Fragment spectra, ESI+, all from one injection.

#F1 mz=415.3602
++++, above 60% of base peak: 415.360 [C28H47O2+ precursor]
++, 5-25%: 95.086 [C7H11+] / 135.119 [C10H15+] / 147.116 [C11H15+] / 157.100 [C12H13+] / 159.118 [C12H15+] / 175.113 [C12H15O+] / 379.340 [C28H43+] / 397.348 [C28H45O+] / 398.351
-> Likely formula C28H46O2 ([M+H]+, ion C28H47O2+). This scan alone may not settle the call. Confidence 0.77. Retention time: 550 s.
Candidates for C28H46O2 [M+H]+, with the chance of each: 0.21 CC(C)C(C)CCC(C)C1CCC2C3C(C=O)=C4CC(O)CCC4(C)C3CCC12C; 0.20 C=C1C(=CC=C2CCCC3(C)C2CCC3C(C)CCC(C)C(C)C)CC(O)CC1O; 0.05 CCC(CCCC1CCC2C3C(=O)C=C4CC(O)CCC4(C)C3CCC12C)C(C)C; 0.04 CC(CCCC(C)(C)C)C1CCC2C3C(=O)C=C4CC(O)CCC4(C)C3CCC12C; 0.03 7-Ketocampesterol, CC(C)C(C)CCC(C)C1CCC2C3C(=O)C=C4CC(O)CCC4(C)C3CCC12C; 0.47 something else

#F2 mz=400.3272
++++, above 60% of base peak: 268.301 [C18H38N+]
++, 5-25%: 87.028 [C4H7S+] / 115.023 [C5H7OS+] / 269.305 / 322.347 [C22H44N+] / 400.327 [C23H46NO2S+ precursor]
+, below 5%: 354.321 [C22H44NS+] / 397.330
-> Likely formula C23H45NO2S ([M+H]+, ion C23H46NO2S+). Confidence 0.78. Retention time: 532 s.

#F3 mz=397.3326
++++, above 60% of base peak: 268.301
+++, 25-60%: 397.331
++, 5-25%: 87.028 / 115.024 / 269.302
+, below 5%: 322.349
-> Tentative composition C24H45O4+. This scan alone may not settle the call. Much of the strong signal is not assigned to this ion. Retention time: 533 s.

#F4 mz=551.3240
++++, above 60% of base peak: 551.325 [C33H44FN2O4+ precursor]
++, 5-25%: 449.254 [C29H34FO3+] / 477.253 [C29H34FN2O3+] / 495.264 [C29H36FN2O4+] / 549.310
+, below 5%: 450.259 / 451.271 [C29H36FO3+] / 478.252 / 548.392 / 549.378
-> Tentative composition C33H44FN2O4+. This scan alone may not settle the call. Confidence 0.70. Retention time: 507 s.
Candidates for C33H43FN2O4 [M+H]+, with the chance of each: 0.27 Cc1nc2c(cc(C3CCC(C)(C)CC3)n2C)c(-c2cc(F)c3c(c2C)CCCO3)c1C(OC(C)(C)C)C(=O)O; 0.73 something else

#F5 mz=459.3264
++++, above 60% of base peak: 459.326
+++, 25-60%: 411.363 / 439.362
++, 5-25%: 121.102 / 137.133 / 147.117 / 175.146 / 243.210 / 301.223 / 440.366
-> Composition C30H44NaO2+; not identified further. Another ion of the same compound would help confirm this. Retention time: 539 s.

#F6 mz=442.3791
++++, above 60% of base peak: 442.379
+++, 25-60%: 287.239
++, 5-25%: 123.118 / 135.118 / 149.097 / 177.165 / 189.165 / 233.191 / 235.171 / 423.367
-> Tentative composition C30H49O2+. The selected precursor is its M+1 isotope peak. Confidence 0.77. Retention time: 536 s.

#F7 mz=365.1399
++++, above 60% of base peak: 365.139 [C20H22NaO5+ precursor]
++, 5-25%: 105.035 [C7H5O+] / 157.101 [C12H13+] / 243.100
-> Likely formula C20H22O5 ([M+Na]+, ion C20H22NaO5+). This scan alone may not settle the call. Confidence 0.71. Retention time: 493 s.

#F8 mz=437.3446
++++, above 60% of base peak: 437.344 [C30H45O2+ precursor]
+, below 5%: 95.087 [C7H11+] / 123.118 [C9H15+] / 135.118 [C10H15+] / 137.131 [C10H17+] / 233.191 [C16H25O+] / 235.170 [C15H23O2+] / 287.239 [C20H31O+] / 419.331 [C30H43O+] / 423.365
-> Composition C30H45O2+; not identified further. Class: Prenol lipids. This scan alone may not settle the call. Confidence 0.98. Retention time: 535 s.
Candidates for C30H44O2 [M+H]+, with the chance of each: 0.05 CC1CCC2(C)CCC3(C)C(=CC(=O)C4C5(C)C=CC(=O)C(C)(C)C5CCC43C)C2C1C (in silico); 0.05 CC1(C)CCC2(C)CCC3(C)C(=CC(=O)C4C5(C)C=CC(=O)C(C)(C)C5CCC43C)C2C1 (in silico); 0.90 something else

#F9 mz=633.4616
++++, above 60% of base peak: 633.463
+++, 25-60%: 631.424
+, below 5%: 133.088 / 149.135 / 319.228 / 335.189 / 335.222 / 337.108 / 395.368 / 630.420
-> Tentative composition C32H66NaO10+. Another ion of the same compound would help confirm this. Retention time: 487 s.

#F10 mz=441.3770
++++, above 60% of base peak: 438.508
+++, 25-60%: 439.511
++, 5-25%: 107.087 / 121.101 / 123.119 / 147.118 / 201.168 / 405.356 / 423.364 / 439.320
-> Composition C30H49O2+; not identified further. This scan alone may not settle the call. Retention time: 501 s.

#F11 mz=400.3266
++++, above 60% of base peak: 268.301 [C18H38N+]
++, 5-25%: 87.028 [C4H7S+] / 115.022 [C5H7OS+] / 269.305 / 326.307 [C20H40NO2+] / 400.325 [C23H46NO2S+ precursor]
+, below 5%: 354.320 [C22H44NS+]
-> Likely formula C23H45NO2S ([M+H]+, ion C23H46NO2S+). Confidence 0.79. Retention time: 563 s.

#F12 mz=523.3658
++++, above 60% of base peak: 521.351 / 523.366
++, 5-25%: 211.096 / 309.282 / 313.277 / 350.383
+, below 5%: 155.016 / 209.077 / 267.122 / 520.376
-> Tentative composition C28H52NaO7+. Retention time: 516 s.

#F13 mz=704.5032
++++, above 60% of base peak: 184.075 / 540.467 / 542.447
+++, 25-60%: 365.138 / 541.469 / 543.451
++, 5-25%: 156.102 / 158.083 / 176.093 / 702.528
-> Precursor loses C6H10O5 to 542.447. Formula candidates: C41H71NO6P+ 0.13. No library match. Retention time: 526 s.

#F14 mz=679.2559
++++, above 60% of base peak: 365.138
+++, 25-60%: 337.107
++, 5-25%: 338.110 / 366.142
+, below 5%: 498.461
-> Formula candidates: C40H39O10+ 0.23. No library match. Retention time: 527 s.

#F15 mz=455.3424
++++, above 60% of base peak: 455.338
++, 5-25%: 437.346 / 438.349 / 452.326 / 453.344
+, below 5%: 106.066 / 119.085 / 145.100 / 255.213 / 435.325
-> Formula: undetermined. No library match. Retention time: 508 s.

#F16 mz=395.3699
++++, above 60% of base peak: 145.102 [C11H13+] / 159.118 [C12H15+] / 395.371 [C29H47+ precursor]
+++, 25-60%: 95.086 [C7H11+] / 131.086 [C10H11+] / 133.102 [C10H13+] / 147.118 [C11H15+] / 173.134 [C13H17+]
++, 5-25%: 81.071 [C6H9+] / 105.071 [C8H9+]
-> Tentative composition C29H47+. Class: Steroids and steroid derivatives. Confidence 0.88. Retention time: 556 s.
Candidates, with the chance of each: 0.19 Ikshusterol, CCC(CCC(C)C1CCC2C3C(O)C=C4CC(O)CCC4(C)C3CCC12C)C(C)C as [M+H-2H2O]+; 0.04 Stigmast-4-ene-3,6-diol, CCC(CCC(C)C1CCC2C3CC(O)C4=CC(O)CCC4(C)C3CCC12C)C(C)C as [M+H-2H2O]+; 0.04 CCC(CCC(C)C1CCC2C3C=CC4=CC=CCC4(C)C3CCC12C)C(C)C as [M+H]+; 0.73 something else

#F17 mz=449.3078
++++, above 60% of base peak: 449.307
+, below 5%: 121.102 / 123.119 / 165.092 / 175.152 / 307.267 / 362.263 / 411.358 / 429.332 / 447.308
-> Composition C28H42NaO3+; not identified further. Another ion of the same compound would help confirm this. Retention time: 487 s.

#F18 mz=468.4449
++++, above 60% of base peak: 368.355 [C23H46NO2+] / 468.446 [C29H58NO3+ precursor]
+++, 25-60%: 311.298 [C20H39O2+] / 369.358 / 466.538
++, 5-25%: 102.093 [C5H12NO+] / 312.298 / 328.323 [C20H42NO2+] / 465.341 / 466.343
-> Tentatively CCCCCCCCCCCCCCCCCC(=O)OCCN1C(C)(C)CC(O)CC1(C)C or a related isomer (C29H57NO3, [M+H]+). Class: Fatty Acyls. This scan alone may not settle the call. Confidence 0.56. Retention time: 519 s.
Candidates for C29H57NO3 [M+H]+, with the chance of each: 0.56 CCCCCCCCCCCCCCCCCC(=O)OCCN1C(C)(C)CC(O)CC1(C)C; 0.44 something else

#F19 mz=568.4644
++++, above 60% of base peak: 368.356 [C23H46NO2+]
+++, 25-60%: 369.360 / 568.463 [C33H62NO6+ precursor]
++, 5-25%: 102.092 [C5H12NO+] / 123.118 [C9H15+] / 311.296 [C20H39O2+] / 394.374 [C25H48NO2+]
+, below 5%: 312.301
-> Likely formula C33H61NO6 ([M+H]+, ion C33H62NO6+). Confidence 0.88. Retention time: 520 s.
Candidates for C33H61NO6 [M+H]+, with the chance of each: 0.22 CCCCCCCCCCCCCCCCCC(=O)OCCN1C(C)(C)CC(OC(=O)CCC(=O)O)CC1(C)C (in silico); 0.78 something else

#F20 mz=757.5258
++++, above 60% of base peak: 757.526 [C42H75N2NaO6P+ precursor]
++, 5-25%: 447.297 / 505.337
+, below 5%: 117.091 [C6H13O2+] / 186.124 [C11H17NNa+] / 389.250 / 563.383 / 621.421 / 679.466 / 755.569
-> Tentative composition C42H75N2NaO6P+. Another ion of the same compound would help confirm this. Confidence 0.86. Retention time: 566 s.

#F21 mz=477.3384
++++, above 60% of base peak: 477.337 [C30H46NaO3+ precursor]
+++, 25-60%: 309.280
++, 5-25%: 109.103 [C8H13+] / 474.322 / 475.327
+, below 5%: 135.120
-> Tentative composition C30H46NaO3+. Another ion of the same compound would help confirm this. Confidence 0.73. Retention time: 515 s.

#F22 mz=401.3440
++++, above 60% of base peak: 401.345 [C27H45O2+ precursor]
+++, 25-60%: 383.335 [C27H43O+]
++, 5-25%: 95.087 [C7H11+] / 109.103 [C8H13+] / 133.101 [C10H13+] / 157.102 [C12H13+] / 159.117 [C12H15+] / 175.113 [C12H15O+] / 268.301 / 365.322 [C27H41+]
-> [M+H]+ of C27H44O2; probably 7-Oxocholesterol, CC(C)CCCC(C)C1CCC2C3C(=O)C=C4CC(O)CCC4(C)C3CCC12C or a near isomer. Class: Steroids and steroid derivatives. Confidence 0.83. Retention time: 537 s.
Candidates for C27H44O2 [M+H]+, with the chance of each: 0.44 7-Oxocholesterol, CC(C)CCCC(C)C1CCC2C3C(=O)C=C4CC(O)CCC4(C)C3CCC12C; 0.09 CC(C)CCCC(C)C1CCC2C3CC(=O)C4C(=O)CCCC4(C)C3CCC12C; 0.06 CC(C)CCCC(C)C1CCC2C3C(=O)C=C4CCCC(O)C4(C)C3CCC12C; 0.03 CC(C)CCCC(C)C1CCC2C3CC(=O)C4=CC(O)CCC4(C)C3CCC12C (in silico); 0.38 something else

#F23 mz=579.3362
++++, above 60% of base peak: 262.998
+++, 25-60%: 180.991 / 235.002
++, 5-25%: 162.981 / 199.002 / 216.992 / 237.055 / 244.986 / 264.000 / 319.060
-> Tentative composition C28H52O10P+. This scan alone may not settle the call. Retention time: 495 s.

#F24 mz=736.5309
++++, above 60% of base peak: 556.464 [C32H62NO6+]
+++, 25-60%: 557.467
++, 5-25%: 154.088 [C8H12NO2+] / 172.099 [C8H14NO3+] / 190.109 [C8H16NO4+] / 538.455 [C32H60NO5+] / 539.457 / 558.472 / 574.475 [C32H64NO7+] / 575.478
-> Likely formula C38H73NO12 ([M+H]+, ion C38H74NO12+). Confidence 0.81. Retention time: 498 s.
Candidates for C38H73NO12 [M+H]+, with the chance of each: 0.13 CCCCCCCCCCCCCCCCCCCCCCC(O)C(=O)NC(COC1OC(CO)C(O)C(O)C1O)C(O)C(O)CCCC(=O)O (in silico); 0.87 something else

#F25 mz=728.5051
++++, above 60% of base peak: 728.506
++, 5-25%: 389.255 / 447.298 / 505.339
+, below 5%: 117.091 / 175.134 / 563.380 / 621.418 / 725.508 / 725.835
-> Formula: undetermined. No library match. Retention time: 555 s.

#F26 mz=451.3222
++++, above 60% of base peak: 451.322 [C30H43O3+ precursor]
++, 5-25%: 95.087 [C7H11+] / 283.266 [C18H35O2+] / 284.269 / 407.333 [C29H43O+] / 433.316 [C30H41O2+] / 437.352 / 449.366
+, below 5%: 435.332 / 449.325
-> Tentative composition C30H43O3+. This scan alone may not settle the call. Confidence 0.71. Retention time: 506 s.

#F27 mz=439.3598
++++, above 60% of base peak: 439.360 [C30H47O2+ precursor]
++, 5-25%: 149.097 [C10H13O+] / 287.236 [C20H31O+]
+, below 5%: 121.102 [C9H13+] / 135.120 / 137.135 [C10H17+] / 177.128 [C12H17O+] / 233.155 [C15H21O2+] / 233.192 [C16H25O+] / 301.217 [C20H29O2+]
-> Likely formula C30H46O2 ([M+H]+, ion C30H47O2+). Class: Prenol lipids. This scan alone may not settle the call. Confidence 0.88. Retention time: 547 s.
Candidates for C30H46O2 [M+H]+, with the chance of each: 0.06 CC1(CO)CCC2(C)CCC3(C)C(=CC(=O)C4C5(C)CC=CC(C)(C)C5CCC43C)C2C1; 0.05 CC1CCC2(C)CCC3(C)C(=CC(=O)C4C5(C)CCC(=O)C(C)(C)C5CCC43C)C2C1C; 0.05 Olean-12-ene-3,11-dione, CC1(C)CCC2(C)CCC3(C)C(=CC(=O)C4C5(C)CCC(=O)C(C)(C)C5CCC43C)C2C1; 0.84 something else

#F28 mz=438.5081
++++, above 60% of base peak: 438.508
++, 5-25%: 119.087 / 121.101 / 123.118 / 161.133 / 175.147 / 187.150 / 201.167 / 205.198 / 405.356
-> Formula: undetermined. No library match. Retention time: 502 s.

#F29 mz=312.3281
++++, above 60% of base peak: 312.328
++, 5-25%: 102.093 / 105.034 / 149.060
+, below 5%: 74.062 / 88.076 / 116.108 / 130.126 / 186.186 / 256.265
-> Likely formula C20H41NO ([M+H]+, ion C20H42NO+). Retention time: 550 s.

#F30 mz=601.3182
++++, above 60% of base peak: 601.319 [C28H51NaO10P+ precursor]
+++, 25-60%: 315.100
++, 5-25%: 179.069 / 259.037 / 316.103 / 471.180 [C20H33NaO9P+] / 499.250 / 527.244 [C24H41NaO9P+] / 545.254 [C24H43NaO10P+]
+, below 5%: 546.259
-> Likely formula C28H51O10P ([M+Na]+, ion C28H51NaO10P+). This scan alone may not settle the call. Confidence 0.78. Retention time: 496 s.

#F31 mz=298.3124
++++, above 60% of base peak: 298.312 [C19H40NO+ precursor]
++, 5-25%: 102.094 / 144.140 [C8H18NO+]
+, below 5%: 88.075 [C4H10NO+] / 116.108 [C6H14NO+] / 214.216 [C13H28NO+]
-> Composition C19H40NO+; not identified further. Confidence 0.99. Retention time: 530 s.

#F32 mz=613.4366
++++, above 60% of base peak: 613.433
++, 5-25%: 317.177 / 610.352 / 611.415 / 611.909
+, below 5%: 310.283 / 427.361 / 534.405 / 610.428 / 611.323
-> Tentative composition C32H62NaO9+. Another ion of the same compound would help confirm this. Retention time: 513 s.

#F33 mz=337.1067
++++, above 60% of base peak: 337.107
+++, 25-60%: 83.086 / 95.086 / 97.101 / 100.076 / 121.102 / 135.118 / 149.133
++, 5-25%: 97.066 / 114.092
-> Tentative composition C18H18NaO5+. This scan alone may not settle the call. Retention time: 553 s.

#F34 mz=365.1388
++++, above 60% of base peak: 365.139 [C22H21O5+ precursor]
+++, 25-60%: 145.102 [C11H13+] / 147.118 [C11H15+] / 159.119 [C12H15+]
++, 5-25%: 81.073 / 95.086 [C7H11+] / 109.103 [C8H13+] / 131.086 [C10H11+] / 133.101 [C10H13+] / 173.133
-> Tentative composition C22H21O5+. Confidence 0.64. Retention time: 527 s.

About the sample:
Source: Homo sapiens
Acquired on: maXis
Preparation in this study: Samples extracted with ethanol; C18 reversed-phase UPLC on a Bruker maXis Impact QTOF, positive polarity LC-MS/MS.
Clinical group: healthy late preterm infant
Method: C18 RP-UPLC maXis Impact positive mode
Material: feces
Tags: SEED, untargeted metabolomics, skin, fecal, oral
